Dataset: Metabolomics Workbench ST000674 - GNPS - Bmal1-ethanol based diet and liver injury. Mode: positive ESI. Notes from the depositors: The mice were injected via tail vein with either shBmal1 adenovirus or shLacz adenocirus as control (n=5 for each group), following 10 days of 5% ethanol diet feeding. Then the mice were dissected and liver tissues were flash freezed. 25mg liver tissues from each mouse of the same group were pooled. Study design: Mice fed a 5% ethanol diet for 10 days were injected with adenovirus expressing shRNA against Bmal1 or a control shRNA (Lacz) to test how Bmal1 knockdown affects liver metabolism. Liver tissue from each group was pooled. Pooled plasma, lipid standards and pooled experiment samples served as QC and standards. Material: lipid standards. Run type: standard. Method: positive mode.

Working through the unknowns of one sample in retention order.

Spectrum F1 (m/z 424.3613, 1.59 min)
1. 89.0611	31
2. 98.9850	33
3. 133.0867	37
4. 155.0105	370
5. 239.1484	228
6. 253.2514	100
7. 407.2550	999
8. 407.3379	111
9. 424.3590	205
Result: Ion formula C22H50NO6+; adduct and structure open. A better scan would help confirm this. Some main peaks are unassigned, so the spectrum may be mixed.

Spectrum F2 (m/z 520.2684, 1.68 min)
1. 105.0705	113 "C8H9+"
2. 119.0858	148 "C9H11+"
3. 249.1124	117 "C14H17O4+"
4. 263.1302	37
5. 369.1700	59 "C22H25O5+"
6. 383.1465	39
7. 383.1827	58 "C23H27O5+"
8. 397.1648	40
9. 503.2413	999 "C31H35O6+"
10. 503.3001	34
11. 520.2670	131 "precursor"
Result: Best ion formula, uncertain: C31H38NO6+.

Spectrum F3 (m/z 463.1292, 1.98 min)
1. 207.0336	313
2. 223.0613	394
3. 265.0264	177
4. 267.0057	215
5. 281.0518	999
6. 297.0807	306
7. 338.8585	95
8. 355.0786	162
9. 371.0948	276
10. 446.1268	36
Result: Reads as siloxane background ion.

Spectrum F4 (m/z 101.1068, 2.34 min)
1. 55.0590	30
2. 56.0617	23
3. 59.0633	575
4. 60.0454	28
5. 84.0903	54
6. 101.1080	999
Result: Best ion formula, uncertain: C5H13N2+. Possibly formed in the source.

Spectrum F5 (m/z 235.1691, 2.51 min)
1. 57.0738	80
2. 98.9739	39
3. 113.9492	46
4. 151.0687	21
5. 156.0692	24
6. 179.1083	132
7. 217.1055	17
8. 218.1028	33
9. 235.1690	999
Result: C15H23O2+; most likely C15H22O2 as [M+H]+. No structure assigned.

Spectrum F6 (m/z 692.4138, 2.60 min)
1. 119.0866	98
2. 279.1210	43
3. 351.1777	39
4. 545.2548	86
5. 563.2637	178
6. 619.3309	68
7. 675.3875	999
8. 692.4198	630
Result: Mass differences fit NH3 to 675.3875. Low-mass fragments fit 119.0866 C9H11+.

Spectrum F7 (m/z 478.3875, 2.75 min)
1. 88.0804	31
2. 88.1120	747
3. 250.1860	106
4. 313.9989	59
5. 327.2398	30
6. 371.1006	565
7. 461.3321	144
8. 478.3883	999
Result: Best ion formula, uncertain: C29H52NO4+. A better scan would help confirm this.

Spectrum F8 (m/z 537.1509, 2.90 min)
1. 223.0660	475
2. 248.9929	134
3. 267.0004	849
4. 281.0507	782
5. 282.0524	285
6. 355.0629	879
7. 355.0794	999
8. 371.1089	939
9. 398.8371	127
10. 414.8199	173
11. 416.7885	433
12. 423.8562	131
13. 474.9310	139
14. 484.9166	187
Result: Reads as siloxane background ion. A better scan would help confirm this.

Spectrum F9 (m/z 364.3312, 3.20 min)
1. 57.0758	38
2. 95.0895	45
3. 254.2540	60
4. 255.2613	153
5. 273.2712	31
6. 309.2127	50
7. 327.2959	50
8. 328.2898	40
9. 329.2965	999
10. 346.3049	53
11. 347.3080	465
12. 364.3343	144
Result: Mass differences fit H2O + NH3 to 329.2965. Candidate ion formulas, none certain: C22H42N3O+ (score 0.95, explains 42%). If right, neutral C22H41N3O, [M+H]+. Assuming C22H42N3O+: main product ions: 347.3080 C22H39N2O+, 329.2965 C22H37N2+.

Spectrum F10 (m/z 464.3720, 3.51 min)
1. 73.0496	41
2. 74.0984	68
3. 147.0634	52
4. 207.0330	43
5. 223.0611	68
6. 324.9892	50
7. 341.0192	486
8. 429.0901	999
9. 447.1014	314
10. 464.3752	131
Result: Reads as siloxane background ion.

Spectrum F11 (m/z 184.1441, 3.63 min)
1. 59.0643	99
2. 82.9993	370
3. 84.0818	999 "C5H10N+"
4. 101.0067	130
5. 101.0738	74
6. 101.1076	910 "C5H13N2+"
7. 124.0231	411
8. 125.1033	330
Result: Best ion formula, uncertain: C9H18N3O+. This ion alone may not settle the call.

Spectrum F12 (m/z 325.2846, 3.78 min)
1. 84.0830	40
2. 88.1126	170 "C5H14N+"
3. 100.1127	59 "C6H14N+"
4. 180.1749	209 "C12H22N+"
5. 181.0571	49
6. 181.0934	49
7. 202.0551	42
8. 204.9433	79
9. 208.1685	343 "C13H22NO+"
10. 223.0984	55
11. 226.1868	41
12. 280.1048	49
13. 308.2587	228 "C19H34NO2+"
14. 325.2864	999 "precursor"
Result: Ion formula C19H37N2O2+; adduct and structure open. A better scan would help confirm this.

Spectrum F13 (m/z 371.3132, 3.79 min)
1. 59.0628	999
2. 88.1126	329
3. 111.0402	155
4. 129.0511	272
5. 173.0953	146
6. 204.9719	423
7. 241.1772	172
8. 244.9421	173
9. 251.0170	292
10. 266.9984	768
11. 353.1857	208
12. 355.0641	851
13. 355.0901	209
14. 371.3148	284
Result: Ion formula C22H43O4+; adduct and structure open. A better scan would help confirm this.

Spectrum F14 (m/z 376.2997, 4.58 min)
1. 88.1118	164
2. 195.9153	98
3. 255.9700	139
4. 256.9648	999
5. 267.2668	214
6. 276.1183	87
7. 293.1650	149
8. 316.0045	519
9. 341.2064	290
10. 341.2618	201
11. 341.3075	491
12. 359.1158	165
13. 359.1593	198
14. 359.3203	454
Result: Mass differences fit H2O + NH3 to 341.2618. Low-mass fragments fit 88.1118 C5H14N+.

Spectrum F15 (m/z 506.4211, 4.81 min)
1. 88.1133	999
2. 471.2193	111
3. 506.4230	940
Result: Low-mass fragments fit 88.1133 C5H14N+. Candidate ion formulas, none certain: C31H56NO4+ (score 0.57, explains 76%). If right, neutral C31H55NO4, [M+H]+.

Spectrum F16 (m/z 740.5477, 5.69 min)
1. 88.1135	139
2. 551.5043	120 "C35H67O4+"
3. 723.5153	10 "C38H76O10P+"
4. 740.5459	999 "precursor"
Result: Best ion formula, uncertain: C38H79NO10P+.

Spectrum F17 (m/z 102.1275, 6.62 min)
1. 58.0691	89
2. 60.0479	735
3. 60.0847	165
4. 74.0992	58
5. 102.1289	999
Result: Best ion formula, uncertain: C6H16N+.

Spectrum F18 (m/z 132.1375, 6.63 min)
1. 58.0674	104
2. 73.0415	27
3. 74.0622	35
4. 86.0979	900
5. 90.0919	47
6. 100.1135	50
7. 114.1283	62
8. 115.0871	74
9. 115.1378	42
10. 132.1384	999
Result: Low-mass fragments fit 114.1283 C7H16N+, 90.0919 C4H12NO+.

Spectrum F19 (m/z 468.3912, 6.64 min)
1. 133.0870	96
2. 177.1085	69
3. 177.1238	27
4. 283.1773	613 "C12H27O7+"
5. 451.3614	211 "C24H51O7+"
6. 451.4648	26
7. 468.3898	999 "precursor"
Result: [M+NH4]+ of C24H50O7; a weak lead is Hexaethylene glycol monododecyl ether, CCCCCCCCCCCCOCCOCCOCCOCCOCCOCCO or something close to it. Likely class: Organooxygen compounds.
Structure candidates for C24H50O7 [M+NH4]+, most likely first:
  Hexaethylene glycol monododecyl ether, CCCCCCCCCCCCOCCOCCOCCOCCOCCOCCO: 0.27
  CCCCCCCCCCC(C)OCCOCCOCCOCCOCCOCCO (in silico): 0.04
  CCCCCCCC(CCCC)OCCOCCOCCOCCOCCOCCO: 0.03
  other: 0.66

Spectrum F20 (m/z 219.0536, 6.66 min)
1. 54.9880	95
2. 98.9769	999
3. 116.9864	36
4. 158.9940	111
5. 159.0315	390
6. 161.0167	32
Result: Reads as metal adduct ion.

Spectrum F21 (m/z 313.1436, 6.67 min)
1. 91.0554	891 "C7H7+"
2. 149.0222	999 "C8H5O3+"
3. 205.0853	328 "C12H13O3+"
4. 313.1426	497 "precursor"
Result: [M+H]+ of C19H20O4; probably Benzyl butyl phthalate, CCCCOC(=O)c1ccccc1C(=O)OCc1ccccc1 or a near isomer. Likely class: Benzene and substituted derivatives.
Structure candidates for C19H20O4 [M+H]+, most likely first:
  Benzyl butyl phthalate, CCCCOC(=O)c1ccccc1C(=O)OCc1ccccc1: 0.45
  other: 0.55

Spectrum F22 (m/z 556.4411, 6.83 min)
1. 89.0612	44
2. 133.0866	54 "C6H13O3+"
3. 177.1111	105 "C8H17O4+"
4. 371.2263	286 "C16H35O9+"
5. 496.2795	11
6. 556.4418	999 "precursor"
Result: [M+NH4]+ of C28H58O9; a weak lead is Octaethylene glycol monododecyl ether, CCCCCCCCCCCCOCCOCCOCCOCCOCCOCCOCCOCCO or something close to it. Likely class: Organooxygen compounds.
Structure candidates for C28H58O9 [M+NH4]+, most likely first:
  Octaethylene glycol monododecyl ether, CCCCCCCCCCCCOCCOCCOCCOCCOCCOCCOCCOCCO: 0.41
  other: 0.59

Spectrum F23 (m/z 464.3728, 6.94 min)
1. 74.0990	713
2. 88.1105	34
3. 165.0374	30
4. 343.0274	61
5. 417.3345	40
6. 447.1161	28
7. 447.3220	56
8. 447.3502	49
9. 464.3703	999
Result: Best ion formula, uncertain: C28H50NO4+. A better scan would help confirm this.

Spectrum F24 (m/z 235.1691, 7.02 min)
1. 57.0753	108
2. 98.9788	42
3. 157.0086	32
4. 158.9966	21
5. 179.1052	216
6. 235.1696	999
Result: Best ion formula, uncertain: C15H23O2+. A better scan would help confirm this.

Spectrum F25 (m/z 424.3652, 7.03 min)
1. 89.0609	329
2. 133.0901	238
3. 149.0174	40
4. 177.1123	154
5. 239.1526	914
6. 407.3398	416 "C22H47O6+"
7. 424.3665	999 "precursor"
Result: Ion formula C22H50NO6+; adduct and structure open.

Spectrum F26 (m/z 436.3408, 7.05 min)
1. 71.0877	64
2. 149.0231	723 "C8H5O3+"
3. 167.0314	49
4. 391.2801	517
5. 419.3187	39 "C26H43O4+"
6. 436.3445	999 "precursor"
Result: Best ion formula, uncertain: C26H46NO4+.
Structure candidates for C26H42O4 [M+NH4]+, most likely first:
  Dinonyl phthalate, CCCCCCCCCOC(=O)c1ccccc1C(=O)OCCCCCCCCC: 0.25
  Octyl decyl phthalate, CCCCCCCCCCOC(=O)c1ccccc1C(=O)OCCCCCCCC: 0.07
  2-(2-methylheptadecan-4-yloxycarbonyl)benzoic acid, CCCCCCCCCCCCCC(CC(C)C)OC(=O)c1ccccc1C(=O)O: 0.04
  2-octadecoxycarbonylbenzoic acid, CCCCCCCCCCCCCCCCCCOC(=O)c1ccccc1C(=O)O: 0.04
  2-(16-methylheptadecan-5-yloxycarbonyl)benzoic acid, CCCCC(CCCCCCCCCCC(C)C)OC(=O)c1ccccc1C(=O)O: 0.03
  other: 0.57

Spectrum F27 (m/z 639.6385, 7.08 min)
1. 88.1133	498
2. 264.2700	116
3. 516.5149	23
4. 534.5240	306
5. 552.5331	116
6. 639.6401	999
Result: Low-mass fragments fit 88.1133 C5H14N+. Candidate ion formulas, none certain: C40H83N2O3+ (score 0.40, explains 69%).

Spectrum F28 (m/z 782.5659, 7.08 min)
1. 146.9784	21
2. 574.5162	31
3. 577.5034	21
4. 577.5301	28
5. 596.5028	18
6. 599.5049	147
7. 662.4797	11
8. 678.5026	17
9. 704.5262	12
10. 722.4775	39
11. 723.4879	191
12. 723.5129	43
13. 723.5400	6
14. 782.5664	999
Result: Best ion formula, uncertain: C42H82NNaO8P+.

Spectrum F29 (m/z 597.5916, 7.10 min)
1. 252.2698	42 "C17H34N+"
2. 264.2692	502 "C18H34N+"
3. 282.2801	70 "C18H36NO+"
4. 504.5136	31
5. 516.5146	80 "C35H66NO+"
6. 534.5259	999 "C35H68NO2+"
7. 552.5369	380 "C35H70NO3+"
8. 597.5963	62 "precursor"
Result: Probably Cer 37:1;O2, C37H73NO3, as [M+NH4]+.
